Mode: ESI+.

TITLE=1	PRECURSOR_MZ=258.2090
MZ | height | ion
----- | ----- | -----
57.0700 | 100 | C4H9+
67.0536 | 375 | C5H7+
69.0691 | 568 | C5H9+
71.0502 | 105 | 
71.0851 | 392 | C5H11+
76.0391 | 756 | C2H6NO2+
79.0545 | 102 | C6H7+
81.0699 | 697 | C6H9+
83.0851 | 496 | C6H11+
84.0086 | 299 | C3H2NO2+
85.1017 | 259 | C6H13+
91.0542 | 91 | C7H7+
93.0699 | 150 | C7H9+
95.0856 | 999 | C7H11+
97.1015 | 268 | C7H13+
105.0693 | 109 | C8H9+
107.0869 | 171 | 
109.1016 | 712 | C8H13+
121.1016 | 134 | C9H13+
123.1182 | 121 | 
131.0005 | 117 | 
139.1135 | 92 | 
172.1123 | 96 | 
193.0136 | 97 | 
214.1589 | 269 | 
230.0968 | 147 | 
256.1546 | 134 | 
256.2635 | 261 | 
//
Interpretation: [M+H]+ of C14H27NO3; probably N-Lauroylglycine, CCCCCCCCCCCC(=O)NCC(=O)O or a near isomer. Estimated probability 0.78. RT = 35.2 min.
Possible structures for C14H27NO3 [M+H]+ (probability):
- N-Lauroylglycine, CCCCCCCCCCCC(=O)NCC(=O)O (0.78)
- not listed (0.22)

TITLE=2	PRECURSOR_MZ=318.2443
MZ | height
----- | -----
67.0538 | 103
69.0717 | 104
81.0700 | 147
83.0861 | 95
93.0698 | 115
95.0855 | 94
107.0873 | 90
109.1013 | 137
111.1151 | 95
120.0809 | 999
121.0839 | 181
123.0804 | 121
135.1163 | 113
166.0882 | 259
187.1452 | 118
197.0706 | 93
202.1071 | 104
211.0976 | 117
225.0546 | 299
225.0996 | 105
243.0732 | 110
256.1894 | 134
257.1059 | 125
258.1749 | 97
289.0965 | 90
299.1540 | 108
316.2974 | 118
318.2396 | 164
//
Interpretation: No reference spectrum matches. No formula scored well. Small ions: 123.0804 C8H11O+, 120.0809 C8H10N+, 109.1013 C8H13+, 95.0855 C7H11+, 93.0698 C7H9+, 83.0861 C6H11+, 81.0700 C6H9+, 67.0538 C5H7+. Possible markers: 120.0809 (phenylalanine immonium). RT = 34.6 min

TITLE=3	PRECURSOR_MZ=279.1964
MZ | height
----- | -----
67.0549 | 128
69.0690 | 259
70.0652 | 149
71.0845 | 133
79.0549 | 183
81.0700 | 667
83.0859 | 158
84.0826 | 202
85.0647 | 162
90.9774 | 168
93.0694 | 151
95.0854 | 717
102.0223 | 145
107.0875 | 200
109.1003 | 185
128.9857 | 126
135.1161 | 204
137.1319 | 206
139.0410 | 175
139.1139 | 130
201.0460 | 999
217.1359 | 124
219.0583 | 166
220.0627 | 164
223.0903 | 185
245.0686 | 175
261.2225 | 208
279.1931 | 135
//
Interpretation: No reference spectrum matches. No formula scored well. Small ions: 95.0854 C7H11+, 93.0694 C7H9+, 85.0647 C5H9O+, 83.0859 C6H11+, 81.0700 C6H9+, 79.0549 C6H7+, 70.0652 C4H8N+, 67.0549 C5H7+. RT = 35.4 min

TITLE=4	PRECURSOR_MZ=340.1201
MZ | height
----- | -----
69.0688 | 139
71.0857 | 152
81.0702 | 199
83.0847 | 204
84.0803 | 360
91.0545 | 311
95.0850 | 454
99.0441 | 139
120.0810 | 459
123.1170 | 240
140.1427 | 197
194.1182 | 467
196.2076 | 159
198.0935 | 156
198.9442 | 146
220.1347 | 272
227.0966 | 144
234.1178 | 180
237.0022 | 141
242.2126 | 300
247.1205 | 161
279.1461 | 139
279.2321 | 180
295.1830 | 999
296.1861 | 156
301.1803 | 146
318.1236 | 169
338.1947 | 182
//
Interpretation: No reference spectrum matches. No formula scored well. Small ions: 123.1170 C9H15+, 120.0810 C8H10N+, 99.0441 C5H7O2+, 91.0545 C7H7+, 84.0803 C5H10N+, 81.0702 C6H9+, 71.0857 C5H11+. Possible markers: 120.0810 (phenylalanine immonium), 91.0545 (benzyl or tropylium), 84.0803 (lysine or pipecolate immonium). RT = 35.3 min

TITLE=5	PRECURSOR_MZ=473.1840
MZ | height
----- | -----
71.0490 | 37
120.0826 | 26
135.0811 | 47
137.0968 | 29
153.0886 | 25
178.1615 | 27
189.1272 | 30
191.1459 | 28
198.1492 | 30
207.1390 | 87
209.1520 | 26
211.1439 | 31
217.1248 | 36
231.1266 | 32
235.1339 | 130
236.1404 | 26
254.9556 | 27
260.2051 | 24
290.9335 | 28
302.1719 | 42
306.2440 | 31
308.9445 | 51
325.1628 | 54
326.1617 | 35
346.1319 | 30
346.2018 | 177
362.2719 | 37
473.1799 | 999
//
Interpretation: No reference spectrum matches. No formula scored well. Small ions: 137.0968 C9H13O+, 135.0811 C9H11O+, 71.0490 C4H7O+. RT = 35.2 min

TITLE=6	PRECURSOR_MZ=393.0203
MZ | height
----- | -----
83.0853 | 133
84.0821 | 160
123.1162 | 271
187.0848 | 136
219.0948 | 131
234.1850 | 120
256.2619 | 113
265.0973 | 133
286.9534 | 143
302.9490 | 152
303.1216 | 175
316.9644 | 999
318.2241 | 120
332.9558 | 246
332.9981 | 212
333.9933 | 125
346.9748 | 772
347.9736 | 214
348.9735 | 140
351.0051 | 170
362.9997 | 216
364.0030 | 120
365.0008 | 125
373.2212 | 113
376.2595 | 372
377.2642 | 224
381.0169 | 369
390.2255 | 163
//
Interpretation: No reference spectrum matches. No formula scored well. Precursor loses C2H6O to 346.9748. Small ions: 83.0853 C6H11+. RT = 35.3 min

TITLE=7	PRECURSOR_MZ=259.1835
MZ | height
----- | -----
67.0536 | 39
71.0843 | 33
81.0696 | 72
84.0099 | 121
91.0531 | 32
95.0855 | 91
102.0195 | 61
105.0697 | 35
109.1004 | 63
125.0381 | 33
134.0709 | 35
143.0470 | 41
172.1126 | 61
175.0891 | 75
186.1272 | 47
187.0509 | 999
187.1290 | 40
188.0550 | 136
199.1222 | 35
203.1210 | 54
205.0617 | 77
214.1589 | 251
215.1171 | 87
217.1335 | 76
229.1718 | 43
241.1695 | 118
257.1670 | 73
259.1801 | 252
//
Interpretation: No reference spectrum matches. No formula scored well. Precursor loses H2O to 241.1695, CH3NO to 214.1589. Small ions: 95.0855 C7H11+, 81.0696 C6H9+. RT = 35.4 min

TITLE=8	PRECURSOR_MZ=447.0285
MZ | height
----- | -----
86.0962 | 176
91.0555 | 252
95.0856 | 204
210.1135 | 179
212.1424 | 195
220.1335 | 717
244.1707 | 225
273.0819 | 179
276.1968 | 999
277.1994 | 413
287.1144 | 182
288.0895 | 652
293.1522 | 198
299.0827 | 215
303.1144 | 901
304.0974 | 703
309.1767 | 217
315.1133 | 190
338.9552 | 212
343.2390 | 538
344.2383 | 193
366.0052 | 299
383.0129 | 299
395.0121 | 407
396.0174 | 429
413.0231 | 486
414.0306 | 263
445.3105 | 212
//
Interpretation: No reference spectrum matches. No formula scored well. Small ions: 95.0856 C7H11+, 86.0962 C5H12N+. Possible markers: 86.0962 (leucine or isoleucine immonium). RT = 35.3 min

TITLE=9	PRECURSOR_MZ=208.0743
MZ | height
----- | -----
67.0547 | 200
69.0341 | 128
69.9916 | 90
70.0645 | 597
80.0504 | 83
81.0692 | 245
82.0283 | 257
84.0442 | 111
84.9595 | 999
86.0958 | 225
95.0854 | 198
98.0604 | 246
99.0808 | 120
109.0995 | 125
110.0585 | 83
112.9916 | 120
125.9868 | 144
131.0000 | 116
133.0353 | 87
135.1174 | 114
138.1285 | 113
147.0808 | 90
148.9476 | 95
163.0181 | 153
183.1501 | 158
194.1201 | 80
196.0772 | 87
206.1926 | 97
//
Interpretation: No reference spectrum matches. No formula scored well. Small ions: 99.0808 C6H11O+, 98.0604 C5H8NO+, 95.0854 C7H11+, 84.0442 C4H6NO+, 82.0283 C4H4NO+, 69.0341 C4H5O+, 67.0547 C5H7+. RT = 34.8 min

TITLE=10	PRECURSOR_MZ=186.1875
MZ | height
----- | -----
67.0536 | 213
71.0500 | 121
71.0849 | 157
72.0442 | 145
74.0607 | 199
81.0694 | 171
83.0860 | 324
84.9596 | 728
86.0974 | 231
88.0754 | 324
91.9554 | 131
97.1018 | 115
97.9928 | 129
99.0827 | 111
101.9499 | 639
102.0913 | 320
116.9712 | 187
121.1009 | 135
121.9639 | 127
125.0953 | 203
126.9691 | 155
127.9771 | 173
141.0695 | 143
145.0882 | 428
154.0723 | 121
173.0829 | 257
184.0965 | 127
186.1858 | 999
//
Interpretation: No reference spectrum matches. No formula scored well. Small ions: 97.1018 C7H13+, 83.0860 C6H11+, 74.0607 C3H8NO+. RT = 35.1 min

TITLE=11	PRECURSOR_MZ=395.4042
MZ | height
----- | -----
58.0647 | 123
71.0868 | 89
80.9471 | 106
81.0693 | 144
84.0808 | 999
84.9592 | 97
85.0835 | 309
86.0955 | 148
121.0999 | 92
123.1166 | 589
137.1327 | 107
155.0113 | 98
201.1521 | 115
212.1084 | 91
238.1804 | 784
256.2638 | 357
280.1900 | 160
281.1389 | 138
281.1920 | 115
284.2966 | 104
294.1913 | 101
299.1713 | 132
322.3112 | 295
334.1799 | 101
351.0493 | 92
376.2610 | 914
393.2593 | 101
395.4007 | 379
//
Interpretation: The ion is C25H51N2O+. This scan alone may not settle the call. RT = 34.6 min

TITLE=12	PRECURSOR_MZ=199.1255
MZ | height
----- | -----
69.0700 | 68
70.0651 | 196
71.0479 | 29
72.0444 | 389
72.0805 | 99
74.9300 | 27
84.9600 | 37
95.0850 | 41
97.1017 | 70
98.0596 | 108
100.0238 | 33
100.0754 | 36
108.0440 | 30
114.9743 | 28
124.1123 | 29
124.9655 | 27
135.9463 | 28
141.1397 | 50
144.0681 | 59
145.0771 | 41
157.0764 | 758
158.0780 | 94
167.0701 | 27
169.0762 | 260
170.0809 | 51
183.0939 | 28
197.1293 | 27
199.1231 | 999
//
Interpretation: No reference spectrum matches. No formula scored well. Precursor loses C3H6 to 157.0764. Small ions: 97.1017 C7H13+, 72.0805 C4H10N+, 70.0651 C4H8N+, 69.0700 C5H9+. Possible markers: 70.0651 (proline immonium). RT = 34.8 min

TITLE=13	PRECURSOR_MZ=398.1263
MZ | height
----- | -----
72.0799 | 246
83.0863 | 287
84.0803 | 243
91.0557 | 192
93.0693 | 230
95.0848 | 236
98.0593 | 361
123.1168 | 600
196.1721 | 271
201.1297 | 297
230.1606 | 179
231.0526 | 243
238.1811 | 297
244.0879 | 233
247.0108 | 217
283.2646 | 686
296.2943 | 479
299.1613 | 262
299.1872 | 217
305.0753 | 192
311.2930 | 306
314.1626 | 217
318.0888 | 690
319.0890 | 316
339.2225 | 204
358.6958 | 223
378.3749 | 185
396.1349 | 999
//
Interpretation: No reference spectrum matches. No formula scored well. Small ions: 123.1168 C9H15+, 93.0693 C7H9+, 84.0803 C5H10N+. Possible markers: 84.0803 (lysine or pipecolate immonium). RT = 35.2 min

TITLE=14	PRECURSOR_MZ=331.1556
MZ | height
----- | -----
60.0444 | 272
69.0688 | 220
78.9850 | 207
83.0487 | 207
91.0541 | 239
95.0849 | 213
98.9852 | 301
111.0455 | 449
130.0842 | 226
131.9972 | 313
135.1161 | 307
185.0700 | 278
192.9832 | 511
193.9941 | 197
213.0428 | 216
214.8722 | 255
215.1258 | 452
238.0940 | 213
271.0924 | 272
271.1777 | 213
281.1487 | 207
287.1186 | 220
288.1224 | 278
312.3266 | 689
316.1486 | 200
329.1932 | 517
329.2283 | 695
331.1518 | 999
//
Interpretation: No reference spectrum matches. No formula scored well. Small ions: 91.0541 C7H7+, 60.0444 C2H6NO+. Possible markers: 91.0541 (benzyl or tropylium). RT = 34.9 min

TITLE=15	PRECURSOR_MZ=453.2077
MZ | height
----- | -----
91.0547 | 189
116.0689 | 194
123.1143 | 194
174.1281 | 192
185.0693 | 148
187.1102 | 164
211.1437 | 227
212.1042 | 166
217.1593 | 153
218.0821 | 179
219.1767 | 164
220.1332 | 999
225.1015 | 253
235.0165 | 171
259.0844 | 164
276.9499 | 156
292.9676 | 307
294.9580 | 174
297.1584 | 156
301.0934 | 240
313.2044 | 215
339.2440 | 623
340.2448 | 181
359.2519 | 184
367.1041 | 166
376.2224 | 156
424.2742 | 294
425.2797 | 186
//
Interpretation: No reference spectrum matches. No formula scored well. Small ions: 174.1281 C12H16N+, 91.0547 C7H7+. Possible markers: 91.0547 (benzyl or tropylium). RT = 34.5 min

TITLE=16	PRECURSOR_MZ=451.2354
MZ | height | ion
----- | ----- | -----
83.0496 | 19 | C5H7O+
91.0564 | 20 | 
95.0855 | 17 | C7H11+
101.0592 | 14 | C5H9O2+
123.1157 | 34 | 
174.1293 | 14 | 
220.1342 | 48 | 
235.0968 | 24 | C13H15O4+
241.0733 | 17 | 
247.1302 | 14 | C13H20NaO3+
251.9913 | 15 | 
272.1644 | 16 | 
277.1245 | 14 | 
280.2244 | 16 | 
281.1014 | 18 | C14H17O6+
292.9667 | 27 | 
296.1624 | 35 | C16H24O5+•
299.2039 | 17 | 
313.2755 | 17 | 
323.2249 | 15 | 
338.1712 | 21 | 
341.2319 | 21 | C19H33O5+
341.2877 | 14 | 
395.1686 | 232 | C18H28NaO8+ loss of C4H8
396.1714 | 51 | 
400.2370 | 15 | 
409.2474 | 27 | 
451.2307 | 999 | C22H36NaO8+ (precursor)
//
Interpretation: Tentative composition C22H36NaO8+. Estimated probability 0.52. RT = 35.1 min

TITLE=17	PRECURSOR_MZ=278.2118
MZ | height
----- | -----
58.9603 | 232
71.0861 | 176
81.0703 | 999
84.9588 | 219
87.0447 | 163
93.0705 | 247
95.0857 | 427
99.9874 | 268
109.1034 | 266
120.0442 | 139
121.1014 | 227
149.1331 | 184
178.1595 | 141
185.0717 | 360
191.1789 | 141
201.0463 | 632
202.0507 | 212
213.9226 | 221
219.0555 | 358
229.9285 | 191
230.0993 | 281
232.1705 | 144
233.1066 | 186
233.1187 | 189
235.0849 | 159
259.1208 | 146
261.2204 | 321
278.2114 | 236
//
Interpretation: Tentative composition C15H29NNaO2+. This ion alone may not settle the call. Some main peaks are unassigned, so the spectrum may be mixed. RT = 35.0 min

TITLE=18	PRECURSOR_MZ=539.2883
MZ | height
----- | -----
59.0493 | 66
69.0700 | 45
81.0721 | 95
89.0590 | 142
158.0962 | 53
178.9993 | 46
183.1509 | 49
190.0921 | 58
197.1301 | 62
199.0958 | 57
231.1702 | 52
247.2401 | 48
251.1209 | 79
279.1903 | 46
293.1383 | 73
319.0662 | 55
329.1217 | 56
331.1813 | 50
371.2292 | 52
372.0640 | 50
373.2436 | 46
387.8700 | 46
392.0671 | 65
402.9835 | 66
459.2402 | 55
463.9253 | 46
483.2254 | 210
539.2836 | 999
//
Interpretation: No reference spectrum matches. No formula scored well. Small ions: 158.0962 C11H12N+, 69.0700 C5H9+, 59.0493 C3H7O+. RT = 34.5 min

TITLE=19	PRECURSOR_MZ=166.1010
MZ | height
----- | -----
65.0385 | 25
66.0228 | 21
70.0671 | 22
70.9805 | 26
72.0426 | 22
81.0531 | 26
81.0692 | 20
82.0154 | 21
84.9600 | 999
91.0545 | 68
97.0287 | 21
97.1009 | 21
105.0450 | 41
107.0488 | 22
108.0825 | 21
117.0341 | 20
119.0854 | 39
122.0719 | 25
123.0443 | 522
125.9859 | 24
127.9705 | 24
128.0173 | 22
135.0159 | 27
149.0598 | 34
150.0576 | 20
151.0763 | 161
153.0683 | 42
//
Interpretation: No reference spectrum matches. No formula scored well. Small ions: 123.0443 C7H7O2+, 91.0545 C7H7+. RT = 35.4 min

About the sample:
Mass spectrometer: maXis
Preparation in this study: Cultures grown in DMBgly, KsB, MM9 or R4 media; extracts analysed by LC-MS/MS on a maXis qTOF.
Run type: medium control
Medium: MM9
Project: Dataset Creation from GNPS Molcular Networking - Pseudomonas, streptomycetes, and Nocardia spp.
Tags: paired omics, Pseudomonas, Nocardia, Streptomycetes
